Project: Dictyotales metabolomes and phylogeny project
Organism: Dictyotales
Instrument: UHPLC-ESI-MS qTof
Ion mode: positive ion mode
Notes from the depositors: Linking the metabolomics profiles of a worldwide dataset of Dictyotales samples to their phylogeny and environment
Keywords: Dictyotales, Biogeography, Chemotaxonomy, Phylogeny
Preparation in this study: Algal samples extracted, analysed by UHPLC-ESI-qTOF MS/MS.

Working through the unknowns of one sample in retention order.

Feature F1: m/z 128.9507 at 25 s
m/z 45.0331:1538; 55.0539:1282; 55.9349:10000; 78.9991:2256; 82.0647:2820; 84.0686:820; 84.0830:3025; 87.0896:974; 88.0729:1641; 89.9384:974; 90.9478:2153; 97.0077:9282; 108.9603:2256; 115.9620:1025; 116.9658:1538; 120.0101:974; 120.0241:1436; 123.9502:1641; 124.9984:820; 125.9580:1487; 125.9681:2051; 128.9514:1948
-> Best ion formula, uncertain: C2H3Cl2O2+. A better scan would help confirm this. Much of the strong signal is not assigned to this ion.

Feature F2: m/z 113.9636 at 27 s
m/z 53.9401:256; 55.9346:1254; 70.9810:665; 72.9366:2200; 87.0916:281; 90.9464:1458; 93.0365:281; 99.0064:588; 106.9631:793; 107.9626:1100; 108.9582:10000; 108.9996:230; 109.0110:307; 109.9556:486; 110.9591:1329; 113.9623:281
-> Reads as inorganic or metal-containing ion.

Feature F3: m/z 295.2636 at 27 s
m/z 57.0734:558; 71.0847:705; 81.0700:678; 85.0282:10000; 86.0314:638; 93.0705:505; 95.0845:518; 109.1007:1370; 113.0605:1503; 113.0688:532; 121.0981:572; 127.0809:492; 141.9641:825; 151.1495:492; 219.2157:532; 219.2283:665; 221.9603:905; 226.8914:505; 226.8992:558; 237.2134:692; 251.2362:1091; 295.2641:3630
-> Best ion formula, uncertain: C19H35O2+.
Annotated peaks: 71.0847 = C5H11+; 81.0700 = C6H9+; 85.0282 = C4H5O2+; 93.0705 = C7H9+; 95.0845 = C7H11+; 109.1007 = C8H13+; 113.0605 = C6H9O2+; 251.2362 = C17H31O+ (loss of C2H4O); 295.2641 = C19H35O2+ precursor

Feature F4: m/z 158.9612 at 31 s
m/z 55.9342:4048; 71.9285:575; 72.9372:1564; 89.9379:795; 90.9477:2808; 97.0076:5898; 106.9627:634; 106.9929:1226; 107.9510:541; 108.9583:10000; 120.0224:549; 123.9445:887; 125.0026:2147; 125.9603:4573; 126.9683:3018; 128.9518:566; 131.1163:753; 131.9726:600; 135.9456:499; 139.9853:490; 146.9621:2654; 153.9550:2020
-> Reads as inorganic or metal-containing ion.

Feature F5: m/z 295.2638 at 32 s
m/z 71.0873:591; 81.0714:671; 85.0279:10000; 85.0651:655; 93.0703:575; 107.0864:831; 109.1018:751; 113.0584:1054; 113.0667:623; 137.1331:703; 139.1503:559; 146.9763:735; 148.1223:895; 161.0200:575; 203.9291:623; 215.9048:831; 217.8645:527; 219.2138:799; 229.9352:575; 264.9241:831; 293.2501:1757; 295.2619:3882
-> Ion formula C19H35O2+; adduct and structure open. A better scan would help confirm this.
Annotated peaks: 85.0279 = C4H5O2+; 85.0651 = C5H9O+; 93.0703 = C7H9+; 107.0864 = C8H11+; 109.1018 = C8H13+; 137.1331 = C10H17+; 295.2619 = C19H35O2+ precursor

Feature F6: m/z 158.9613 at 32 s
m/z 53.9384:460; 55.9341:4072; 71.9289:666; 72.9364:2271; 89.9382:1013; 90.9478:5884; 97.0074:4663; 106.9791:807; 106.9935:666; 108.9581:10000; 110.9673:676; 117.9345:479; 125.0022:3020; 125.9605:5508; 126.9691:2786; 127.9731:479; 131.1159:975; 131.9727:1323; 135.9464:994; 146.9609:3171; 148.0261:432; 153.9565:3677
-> Reads as inorganic or metal-containing ion.

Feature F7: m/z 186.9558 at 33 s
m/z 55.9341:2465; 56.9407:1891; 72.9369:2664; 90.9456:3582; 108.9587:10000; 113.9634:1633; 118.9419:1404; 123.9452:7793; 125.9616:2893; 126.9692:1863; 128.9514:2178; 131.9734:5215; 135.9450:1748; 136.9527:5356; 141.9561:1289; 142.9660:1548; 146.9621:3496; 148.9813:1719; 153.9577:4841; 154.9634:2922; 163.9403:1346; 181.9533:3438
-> Reads as inorganic or metal-containing ion.

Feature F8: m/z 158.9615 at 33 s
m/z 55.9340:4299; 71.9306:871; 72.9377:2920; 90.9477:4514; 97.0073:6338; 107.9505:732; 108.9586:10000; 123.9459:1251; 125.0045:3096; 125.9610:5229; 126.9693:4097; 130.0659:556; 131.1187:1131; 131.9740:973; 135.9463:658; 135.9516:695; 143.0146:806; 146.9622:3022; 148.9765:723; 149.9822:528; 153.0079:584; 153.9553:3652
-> Reads as inorganic or metal-containing ion.
